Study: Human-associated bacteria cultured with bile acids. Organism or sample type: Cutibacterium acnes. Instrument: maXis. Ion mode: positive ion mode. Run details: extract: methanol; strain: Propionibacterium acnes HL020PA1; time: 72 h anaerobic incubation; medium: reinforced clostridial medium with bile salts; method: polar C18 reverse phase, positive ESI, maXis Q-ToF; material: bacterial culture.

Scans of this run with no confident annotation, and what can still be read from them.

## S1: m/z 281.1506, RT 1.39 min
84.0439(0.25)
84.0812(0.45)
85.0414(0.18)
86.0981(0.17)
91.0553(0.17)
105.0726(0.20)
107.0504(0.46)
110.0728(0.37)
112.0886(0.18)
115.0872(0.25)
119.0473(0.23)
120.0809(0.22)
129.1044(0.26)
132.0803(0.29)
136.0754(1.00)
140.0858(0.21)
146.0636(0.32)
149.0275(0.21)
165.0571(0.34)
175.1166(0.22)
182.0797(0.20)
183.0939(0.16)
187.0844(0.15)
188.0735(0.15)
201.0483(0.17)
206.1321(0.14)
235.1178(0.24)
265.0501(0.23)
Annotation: Ion formula C14H21N2O4+; adduct and structure open. This scan alone may not settle the call.

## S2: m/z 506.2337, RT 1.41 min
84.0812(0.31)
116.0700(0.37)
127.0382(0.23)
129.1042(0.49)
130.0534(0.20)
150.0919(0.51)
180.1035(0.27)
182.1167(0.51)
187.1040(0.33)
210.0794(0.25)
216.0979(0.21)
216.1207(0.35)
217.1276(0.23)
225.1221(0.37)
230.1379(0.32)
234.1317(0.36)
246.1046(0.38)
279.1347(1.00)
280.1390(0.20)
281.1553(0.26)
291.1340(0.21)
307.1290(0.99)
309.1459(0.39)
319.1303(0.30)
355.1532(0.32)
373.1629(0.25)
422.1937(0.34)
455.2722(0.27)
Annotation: Tentative composition C21H36N3O11+. This scan alone may not settle the call. Estimated probability 0.79.
Assigned peaks: 84.0812: C5H10N+ | 116.0700: C5H10NO2+ | 127.0382: C6H7O3+ | 130.0534: C8H6N2+• | 150.0919: C9H12NO+ | 182.1167: C10H16NO2+ | 210.0794: C13H10N2O+• | 216.0979: C8H14N3O4+ | 225.1221: C11H17N2O3+ | 230.1379: C11H20NO4+ | 246.1046: C18H14O+• | 279.1347: C14H19N2O4+ | 309.1459: C15H21N2O5+ | 355.1532: C19H21N3O4+• | 373.1629: C19H23N3O5+• | 422.1937: C20H28N3O7+ loss of CH8O4

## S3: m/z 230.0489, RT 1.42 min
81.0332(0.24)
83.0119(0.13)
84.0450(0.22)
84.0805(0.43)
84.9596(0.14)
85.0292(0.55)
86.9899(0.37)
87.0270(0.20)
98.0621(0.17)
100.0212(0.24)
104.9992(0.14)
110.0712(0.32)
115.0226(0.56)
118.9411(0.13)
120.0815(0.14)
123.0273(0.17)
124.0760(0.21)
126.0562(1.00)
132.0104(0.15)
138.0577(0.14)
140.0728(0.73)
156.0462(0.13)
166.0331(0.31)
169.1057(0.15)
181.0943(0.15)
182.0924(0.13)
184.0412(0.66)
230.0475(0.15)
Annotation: Tentative composition C9H12NO4S+.

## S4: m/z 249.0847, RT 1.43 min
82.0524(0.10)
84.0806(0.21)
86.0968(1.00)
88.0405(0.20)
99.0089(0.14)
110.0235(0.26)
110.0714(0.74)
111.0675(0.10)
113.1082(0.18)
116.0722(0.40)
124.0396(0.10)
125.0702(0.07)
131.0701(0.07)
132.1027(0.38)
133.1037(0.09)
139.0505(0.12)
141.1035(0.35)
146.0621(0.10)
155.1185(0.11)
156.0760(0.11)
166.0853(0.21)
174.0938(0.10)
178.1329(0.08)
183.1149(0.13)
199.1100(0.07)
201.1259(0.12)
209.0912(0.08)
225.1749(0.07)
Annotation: Tentative composition C10H14N2NaO4+. This scan alone may not settle the call.

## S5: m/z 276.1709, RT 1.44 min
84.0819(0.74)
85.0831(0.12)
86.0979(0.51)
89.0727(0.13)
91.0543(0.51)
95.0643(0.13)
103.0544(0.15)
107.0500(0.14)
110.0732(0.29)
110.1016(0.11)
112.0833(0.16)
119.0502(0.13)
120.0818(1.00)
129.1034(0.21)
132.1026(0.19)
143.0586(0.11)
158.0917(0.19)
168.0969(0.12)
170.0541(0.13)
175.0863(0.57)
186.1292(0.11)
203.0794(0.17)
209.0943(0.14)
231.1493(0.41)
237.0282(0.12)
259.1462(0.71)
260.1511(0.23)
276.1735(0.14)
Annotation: Likely formula C15H21N3O2 ([M+H]+, ion C15H22N3O2+).

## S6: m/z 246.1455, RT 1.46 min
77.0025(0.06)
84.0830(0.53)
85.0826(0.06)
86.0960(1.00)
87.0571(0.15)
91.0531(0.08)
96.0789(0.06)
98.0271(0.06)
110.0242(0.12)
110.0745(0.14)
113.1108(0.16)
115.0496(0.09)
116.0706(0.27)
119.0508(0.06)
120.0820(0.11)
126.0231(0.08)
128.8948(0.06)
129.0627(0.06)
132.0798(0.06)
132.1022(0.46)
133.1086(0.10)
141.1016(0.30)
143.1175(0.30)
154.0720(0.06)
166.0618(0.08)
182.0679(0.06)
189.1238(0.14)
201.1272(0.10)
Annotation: Likely formula C10H19N3O4 ([M+H]+, ion C10H20N3O4+). Estimated probability 0.83.
Assigned peaks: 86.0960: C5H12N+ | 110.0242: C5H4NO2+ | 115.0496: C4H7N2O2+ | 116.0706: C5H10NO2+ | 132.0798: C9H10N+ | 132.1022: C6H14NO2+ | 141.1016: C7H13N2O+ | 143.1175: C7H15N2O+ | 166.0618: C7H8N3O2+ loss of C3H12O2 | 189.1238: C8H17N2O3+ loss of C2H3NO
Chance of each structure for C10H19N3O4 [M+H]+: Gly-Gly-Ile, CCC(C)C(NC(=O)CNC(=O)CN)C(=O)O (0.35) | Gly-Gly-Leu, CC(C)CC(NC(=O)CNC(=O)CN)C(=O)O (0.12) | Gly-Leu-Gly, CC(C)CC(NC(=O)CN)C(=O)NCC(=O)O (0.05) | none of these (0.48)

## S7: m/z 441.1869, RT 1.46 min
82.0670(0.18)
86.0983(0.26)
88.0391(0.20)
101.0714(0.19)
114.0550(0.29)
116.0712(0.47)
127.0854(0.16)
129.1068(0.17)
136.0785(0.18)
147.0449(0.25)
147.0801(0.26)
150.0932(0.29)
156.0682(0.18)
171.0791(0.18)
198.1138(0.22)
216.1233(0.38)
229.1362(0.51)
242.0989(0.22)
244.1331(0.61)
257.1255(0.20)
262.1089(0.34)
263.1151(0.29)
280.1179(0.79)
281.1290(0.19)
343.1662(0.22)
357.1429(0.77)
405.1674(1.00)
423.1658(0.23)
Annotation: Likely formula C20H28N2O9 ([M+H]+, ion C20H29N2O9+). This scan alone may not settle the call. Estimated probability 0.89.
Assigned peaks: 88.0391: C3H6NO2+ | 101.0714: C4H9N2O+ | 114.0550: C5H8NO2+ | 116.0712: C5H10NO2+ | 147.0449: C9H7O2+ | 147.0801: C10H11O+ | 156.0682: C10H8N2+• | 216.1233: C10H18NO4+ | 244.1331: C15H18NO2+ | 257.1255: C12H19NO5+• | 262.1089: C14H16NO4+ | 263.1151: C14H17NO4+• | 280.1179: C14H18NO5+ | 281.1290: C17H17N2O2+ | 343.1662: C19H23N2O4+ loss of CH6O5 | 357.1429: C19H21N2O5+ loss of CH8O4 | 405.1674: C20H25N2O7+ loss of 2 H2O
Chance of each structure for C20H28N2O9 [M+H]+: O=C(CNC(Cc1ccc(O)cc1)C(=O)N1CCCC1C(=O)O)C(O)C(O)C(O)CO (in silico) (0.06) | O=C(O)C1CCCN1C(=O)C(Cc1ccc(O)cc1)NCC1(O)OC(CO)C(O)C1O (in silico) (0.05) | none of these (0.89)

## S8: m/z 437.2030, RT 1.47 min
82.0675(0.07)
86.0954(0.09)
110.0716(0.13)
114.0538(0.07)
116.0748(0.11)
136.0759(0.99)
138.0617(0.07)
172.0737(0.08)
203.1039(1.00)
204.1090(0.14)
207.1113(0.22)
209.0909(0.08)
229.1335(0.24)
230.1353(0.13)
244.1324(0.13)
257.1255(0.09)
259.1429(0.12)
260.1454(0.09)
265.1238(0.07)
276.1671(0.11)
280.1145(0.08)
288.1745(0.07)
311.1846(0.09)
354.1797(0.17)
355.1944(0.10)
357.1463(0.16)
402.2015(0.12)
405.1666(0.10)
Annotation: Likely formula C20H28N4O7 ([M+H]+, ion C20H29N4O7+). Likely class: Polypeptides. Estimated probability 0.94.
Assigned peaks: 110.0716: C5H8N3+ | 136.0759: C8H10NO+ | 209.0909: C10H13N2O3+ | 229.1335: C14H17N2O+ | 244.1324: C15H18NO2+ | 259.1429: C15H19N2O2+ | 265.1238: C18H17O2+ | 280.1145: C9H18N3O7+ | 311.1846: C17H27O5+ | 357.1463: C19H21N2O5+ loss of CH8N2O2

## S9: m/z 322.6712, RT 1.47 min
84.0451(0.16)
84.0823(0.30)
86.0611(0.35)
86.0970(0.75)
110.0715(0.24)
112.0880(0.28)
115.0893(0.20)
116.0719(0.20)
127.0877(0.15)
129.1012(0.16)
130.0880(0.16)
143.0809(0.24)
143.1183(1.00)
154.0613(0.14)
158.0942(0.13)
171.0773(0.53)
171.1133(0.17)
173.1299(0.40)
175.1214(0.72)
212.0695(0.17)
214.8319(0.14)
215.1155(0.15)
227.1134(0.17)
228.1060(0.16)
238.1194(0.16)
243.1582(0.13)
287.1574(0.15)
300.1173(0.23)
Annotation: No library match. No confident formula. Small ions: 86.0970 C5H12N+, 84.0451 C4H6NO+. Commonly read as 86.0970 (leucine or isoleucine immonium), 84.0451 (glutamate or glutamine fragment), though other structures fit.

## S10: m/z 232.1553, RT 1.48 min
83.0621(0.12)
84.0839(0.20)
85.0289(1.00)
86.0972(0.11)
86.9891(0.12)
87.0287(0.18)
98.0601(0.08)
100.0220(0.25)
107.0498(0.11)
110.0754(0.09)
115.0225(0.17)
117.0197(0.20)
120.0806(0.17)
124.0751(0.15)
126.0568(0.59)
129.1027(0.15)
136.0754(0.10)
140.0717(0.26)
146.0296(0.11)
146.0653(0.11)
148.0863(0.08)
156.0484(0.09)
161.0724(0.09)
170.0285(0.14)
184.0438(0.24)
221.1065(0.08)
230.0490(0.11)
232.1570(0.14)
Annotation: Ion formula C11H22NO4+; adduct and structure open. This scan alone may not settle the call. Much of the strong signal is not assigned to this ion.

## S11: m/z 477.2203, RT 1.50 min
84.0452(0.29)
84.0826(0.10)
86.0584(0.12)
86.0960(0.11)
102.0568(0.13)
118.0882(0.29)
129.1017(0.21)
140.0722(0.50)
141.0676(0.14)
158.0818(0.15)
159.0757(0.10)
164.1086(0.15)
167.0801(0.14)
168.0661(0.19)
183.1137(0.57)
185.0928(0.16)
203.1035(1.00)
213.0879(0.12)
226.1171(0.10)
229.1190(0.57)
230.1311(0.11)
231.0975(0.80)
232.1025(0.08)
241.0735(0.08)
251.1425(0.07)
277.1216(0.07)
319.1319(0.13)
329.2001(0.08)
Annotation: Likely magnesium adduct ion: MgC15H39N3O10S+. Estimated probability 0.54.

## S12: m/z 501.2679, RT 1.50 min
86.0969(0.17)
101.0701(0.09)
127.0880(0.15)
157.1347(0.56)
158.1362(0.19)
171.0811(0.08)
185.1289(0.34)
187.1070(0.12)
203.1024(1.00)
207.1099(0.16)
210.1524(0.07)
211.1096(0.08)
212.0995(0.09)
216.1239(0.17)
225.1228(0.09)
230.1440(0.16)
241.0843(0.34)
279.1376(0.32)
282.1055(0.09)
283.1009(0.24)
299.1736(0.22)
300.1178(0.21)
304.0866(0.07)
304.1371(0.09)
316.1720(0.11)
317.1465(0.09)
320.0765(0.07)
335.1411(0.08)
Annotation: Tentative composition C21H37N6O8+. Estimated probability 0.55.
Assigned peaks: 86.0969: C5H12N+ | 101.0701: C4H9N2O+ | 171.0811: C12H11O+ | 185.1289: C9H17N2O2+ | 187.1070: C8H15N2O3+ | 203.1024: C8H15N2O4+ | 225.1228: C11H17N2O3+ | 282.1055: C7H16N5O7+ | 299.1736: C18H23N2O2+ | 316.1720: C10H26N3O8+ | 317.1465: C12H21N4O6+

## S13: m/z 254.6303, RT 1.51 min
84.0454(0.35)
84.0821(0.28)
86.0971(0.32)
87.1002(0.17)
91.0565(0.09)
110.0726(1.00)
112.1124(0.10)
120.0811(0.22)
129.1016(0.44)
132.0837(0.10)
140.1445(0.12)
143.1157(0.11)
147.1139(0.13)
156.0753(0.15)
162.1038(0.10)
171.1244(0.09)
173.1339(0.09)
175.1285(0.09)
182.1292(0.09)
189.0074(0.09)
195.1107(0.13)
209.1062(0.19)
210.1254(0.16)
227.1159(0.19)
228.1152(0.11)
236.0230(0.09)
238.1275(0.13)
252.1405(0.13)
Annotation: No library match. No confident formula.

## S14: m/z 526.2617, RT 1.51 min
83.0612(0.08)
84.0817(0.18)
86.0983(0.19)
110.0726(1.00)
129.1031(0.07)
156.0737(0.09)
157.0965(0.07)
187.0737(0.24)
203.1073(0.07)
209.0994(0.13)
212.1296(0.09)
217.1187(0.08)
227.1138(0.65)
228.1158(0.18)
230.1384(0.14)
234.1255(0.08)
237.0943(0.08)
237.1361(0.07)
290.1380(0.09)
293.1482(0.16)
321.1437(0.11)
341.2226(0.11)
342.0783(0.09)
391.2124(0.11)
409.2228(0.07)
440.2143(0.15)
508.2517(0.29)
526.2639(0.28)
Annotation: Tentative composition C22H36N7O8+. Estimated probability 0.55.
Assigned peaks: 83.0612: C4H7N2+ | 84.0817: C5H10N+ | 129.1031: C6H13N2O+ | 157.0965: C7H13N2O2+ | 203.1073: C13H15O2+ | 230.1384: C11H20NO4+ | 290.1380: C16H20NO4+ | 321.1437: C16H21N2O5+ | 342.0783: C10H12N7O7+ | 440.2143: C19H30N5O7+ loss of C3H6N2O | 508.2517: C22H34N7O7+ loss of H2O | 526.2639: C22H36N7O8+ (precursor)

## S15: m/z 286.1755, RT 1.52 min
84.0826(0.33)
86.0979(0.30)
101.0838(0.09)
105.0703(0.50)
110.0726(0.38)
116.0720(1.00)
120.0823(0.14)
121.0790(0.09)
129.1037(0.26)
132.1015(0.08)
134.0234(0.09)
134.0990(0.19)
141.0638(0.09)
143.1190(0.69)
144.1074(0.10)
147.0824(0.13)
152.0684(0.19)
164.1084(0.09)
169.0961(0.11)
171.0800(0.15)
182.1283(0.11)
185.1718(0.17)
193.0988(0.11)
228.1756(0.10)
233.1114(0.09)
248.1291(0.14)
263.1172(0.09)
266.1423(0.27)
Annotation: Tentative composition C13H24N3O4+.

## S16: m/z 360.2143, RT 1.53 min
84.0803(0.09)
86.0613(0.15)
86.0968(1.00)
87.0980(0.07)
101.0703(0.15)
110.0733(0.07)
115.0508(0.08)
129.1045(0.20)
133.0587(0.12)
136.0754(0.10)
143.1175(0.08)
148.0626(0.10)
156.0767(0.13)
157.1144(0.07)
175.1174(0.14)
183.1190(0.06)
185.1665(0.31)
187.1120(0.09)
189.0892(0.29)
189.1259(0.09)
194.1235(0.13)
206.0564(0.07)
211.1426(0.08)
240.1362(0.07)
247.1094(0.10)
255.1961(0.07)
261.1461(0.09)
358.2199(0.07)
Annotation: Likely formula C16H29N3O6 ([M+H]+, ion C16H30N3O6+). This scan alone may not settle the call. Estimated probability 0.72.
Assigned peaks: 84.0803: C5H10N+ | 86.0968: C5H12N+ | 101.0703: C4H9N2O+ | 115.0508: C4H7N2O2+ | 136.0754: C8H10NO+ | 143.1175: C7H15N2O+ | 148.0626: C8H8N2O+• | 156.0767: C6H10N3O2+ | 187.1120: C13H15O+ | 189.0892: C10H11N3O+• | 255.1961: C15H27O3+
Chance of each structure for C16H29N3O6 [M+H]+: Leu-Val-Glu, CC(C)CC(N)C(=O)NC(C(=O)NC(CCC(=O)O)C(=O)O)C(C)C (0.18) | Ile-Val-Glu, CCC(C)C(N)C(=O)NC(C(=O)NC(CCC(=O)O)C(=O)O)C(C)C (0.15) | Val-Ile-Glu, CCC(C)C(NC(=O)C(N)C(C)C)C(=O)NC(CCC(=O)O)C(=O)O (0.05) | Val-Leu-Glu, CC(C)CC(NC(=O)C(N)C(C)C)C(=O)NC(CCC(=O)O)C(=O)O (0.03) | CCCC(NC(=O)C(N)CC(C)C)C(=O)NC(CCC(=O)O)C(=O)O (in silico) (0.03) | none of these (0.56)

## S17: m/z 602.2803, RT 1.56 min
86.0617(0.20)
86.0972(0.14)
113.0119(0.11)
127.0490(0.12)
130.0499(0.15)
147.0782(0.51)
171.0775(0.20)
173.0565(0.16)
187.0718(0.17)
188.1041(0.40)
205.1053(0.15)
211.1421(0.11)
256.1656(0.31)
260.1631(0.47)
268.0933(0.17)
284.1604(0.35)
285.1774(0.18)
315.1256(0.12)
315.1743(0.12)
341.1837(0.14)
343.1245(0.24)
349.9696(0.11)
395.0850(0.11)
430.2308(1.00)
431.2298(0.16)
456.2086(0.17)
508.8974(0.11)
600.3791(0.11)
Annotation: Likely formula C24H39N7O11 ([M+H]+, ion C24H40N7O11+). This scan alone may not settle the call. Estimated probability 0.86.
Assigned peaks: 86.0972: C5H12N+ | 130.0499: C5H8NO3+ | 147.0782: C8H9N3+• | 211.1421: C9H17N5O+• | 256.1656: C12H22N3O3+ | 285.1774: C9H25N4O6+ | 395.0850: C17H17NO10+• | 456.2086: C19H30N5O8+

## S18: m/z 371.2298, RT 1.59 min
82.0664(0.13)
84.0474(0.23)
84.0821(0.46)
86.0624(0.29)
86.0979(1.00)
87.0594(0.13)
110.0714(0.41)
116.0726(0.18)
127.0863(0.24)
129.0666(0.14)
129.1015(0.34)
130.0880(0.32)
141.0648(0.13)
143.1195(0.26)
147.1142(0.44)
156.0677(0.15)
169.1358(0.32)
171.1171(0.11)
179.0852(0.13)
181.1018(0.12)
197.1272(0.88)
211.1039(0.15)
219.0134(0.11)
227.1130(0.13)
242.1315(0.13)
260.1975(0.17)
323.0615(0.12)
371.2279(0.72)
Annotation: Ion formula C17H31N4O5+; adduct and structure open. This scan alone may not settle the call.

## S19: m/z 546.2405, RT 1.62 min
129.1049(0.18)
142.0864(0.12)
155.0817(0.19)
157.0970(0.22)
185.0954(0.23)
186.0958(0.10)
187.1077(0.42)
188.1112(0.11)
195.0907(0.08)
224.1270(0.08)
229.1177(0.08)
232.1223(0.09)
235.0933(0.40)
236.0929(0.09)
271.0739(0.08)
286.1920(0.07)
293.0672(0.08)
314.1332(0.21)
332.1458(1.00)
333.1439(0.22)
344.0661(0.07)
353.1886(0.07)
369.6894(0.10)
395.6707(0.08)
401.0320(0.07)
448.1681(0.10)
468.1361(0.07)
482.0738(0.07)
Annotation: Tentative composition C22H36N5O11+. Estimated probability 0.75.
Assigned peaks: 142.0864: C7H12NO2+ | 155.0817: C7H11N2O2+ | 157.0970: C7H13N2O2+ | 185.0954: C13H13O+ | 187.1077: C8H15N2O3+ | 195.0907: C13H11N2+ | 229.1177: C10H17N2O4+ | 235.0933: C8H15N2O6+ | 286.1920: C17H24N3O+ | 314.1332: C13H20N3O6+ | 332.1458: C13H22N3O7+ | 333.1439: C17H21N2O5+ | 448.1681: C16H26N5O10+ loss of C6H10O
